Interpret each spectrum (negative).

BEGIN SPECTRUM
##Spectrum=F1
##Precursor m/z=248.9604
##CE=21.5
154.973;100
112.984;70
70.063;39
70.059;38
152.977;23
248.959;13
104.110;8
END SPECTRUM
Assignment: Reads as inorganic or metal-containing ion. RT 15.8 min.

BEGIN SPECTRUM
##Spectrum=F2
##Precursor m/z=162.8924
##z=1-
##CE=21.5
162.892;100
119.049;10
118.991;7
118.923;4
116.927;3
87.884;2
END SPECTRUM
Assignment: Reads as inorganic or metal-containing ion. This scan alone may not settle the call. The spectrum may be mixed. RT 15.8 min.

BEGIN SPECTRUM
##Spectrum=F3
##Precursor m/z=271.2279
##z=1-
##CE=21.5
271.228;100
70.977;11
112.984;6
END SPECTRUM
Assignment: Tentative composition C16H31O3-. This scan alone may not settle the call. RT 15.8 min.

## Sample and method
Species: Solanum lycopersicum
Acquired on: Thermo Q Exactive Plus Orbitrap
Study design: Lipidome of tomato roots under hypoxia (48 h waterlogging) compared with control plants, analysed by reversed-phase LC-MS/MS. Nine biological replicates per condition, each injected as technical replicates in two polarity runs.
Strain: Moneymaker
Extract: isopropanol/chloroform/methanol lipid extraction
Method: C30 reversed phase, negative mode
Material: roots
Treatment: hypoxia (48 h waterlogging)
Study: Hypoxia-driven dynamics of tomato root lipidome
